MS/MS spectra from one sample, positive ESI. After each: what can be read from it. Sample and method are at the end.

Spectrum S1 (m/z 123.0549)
78.033 [16] "C5H4N+ (loss of CH3NO)", 80.049 [89] "C5H6N+ (loss of HNCO)",
81.053 [3], 90.948 [3],
96.044 [16] "C5H6NO+ (loss of HCN)", 99.947 [6],
106.029 [3], 117.957 [3],
123.054 [100] "precursor"
Call: Likely Nicotinamide, NC(=O)c1cccnc1 (C6H6N2O, [M+H]+). Eluted at 395 s.
Possible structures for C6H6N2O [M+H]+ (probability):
- Nicotinamide, NC(=O)c1cccnc1: 0.89
- something else: 0.11

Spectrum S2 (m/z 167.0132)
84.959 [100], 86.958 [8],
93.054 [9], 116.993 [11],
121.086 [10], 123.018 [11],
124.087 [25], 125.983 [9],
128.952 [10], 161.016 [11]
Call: Likely calcium adduct ion: CaC5H7N2O2+. This scan alone may not settle the call. Eluted at 410 s.

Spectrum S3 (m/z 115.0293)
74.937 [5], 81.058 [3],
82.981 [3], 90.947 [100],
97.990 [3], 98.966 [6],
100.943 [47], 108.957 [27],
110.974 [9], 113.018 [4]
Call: Likely inorganic or metal-containing ion. Eluted at 409 s.

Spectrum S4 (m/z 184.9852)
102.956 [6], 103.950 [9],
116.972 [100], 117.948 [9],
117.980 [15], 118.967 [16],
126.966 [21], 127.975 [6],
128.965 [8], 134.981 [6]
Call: Likely inorganic or metal-containing ion. Eluted at 375 s.

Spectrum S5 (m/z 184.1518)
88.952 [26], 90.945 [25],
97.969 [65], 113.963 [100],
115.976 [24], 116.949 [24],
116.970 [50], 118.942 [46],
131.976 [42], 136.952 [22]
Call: Likely inorganic or metal-containing ion. This scan alone may not settle the call. Eluted at 412 s.

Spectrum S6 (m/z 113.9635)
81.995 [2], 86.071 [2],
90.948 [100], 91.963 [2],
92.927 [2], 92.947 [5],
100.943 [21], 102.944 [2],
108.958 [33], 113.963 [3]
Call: Likely inorganic or metal-containing ion. Eluted at 386 s.

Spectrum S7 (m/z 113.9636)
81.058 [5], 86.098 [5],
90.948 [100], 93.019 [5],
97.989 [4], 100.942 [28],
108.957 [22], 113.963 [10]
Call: Likely inorganic or metal-containing ion. Eluted at 416 s.

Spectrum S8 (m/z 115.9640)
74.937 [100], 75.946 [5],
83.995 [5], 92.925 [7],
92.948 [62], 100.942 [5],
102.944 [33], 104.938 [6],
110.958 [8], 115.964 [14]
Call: Likely inorganic or metal-containing ion. Eluted at 381 s.

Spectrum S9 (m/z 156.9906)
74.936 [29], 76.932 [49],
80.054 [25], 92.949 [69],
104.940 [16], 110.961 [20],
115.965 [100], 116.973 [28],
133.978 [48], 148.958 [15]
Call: Likely inorganic or metal-containing ion. This scan alone may not settle the call. Eluted at 376 s.

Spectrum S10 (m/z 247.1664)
83.061 [13] "C4H7N2+ (loss of C8H12N4)", 107.061 [12] "C6H7N2+ (loss of C6H12N4)",
124.087 [100] "C6H10N3+ (loss of C6H9N3)", 125.089 [7],
146.094 [2], 148.086 [7] "C8H10N3+ (loss of C4H9N3)",
165.116 [7], 166.121 [3],
189.115 [3]
Call: Best ion formula, uncertain: C12H19N6+. Eluted at 370 s.

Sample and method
Species: Mus musculus
MS platform: maXis
Study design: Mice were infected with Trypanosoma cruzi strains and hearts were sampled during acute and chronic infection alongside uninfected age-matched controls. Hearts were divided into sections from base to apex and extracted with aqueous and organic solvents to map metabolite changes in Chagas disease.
Material: heart tissue
Health: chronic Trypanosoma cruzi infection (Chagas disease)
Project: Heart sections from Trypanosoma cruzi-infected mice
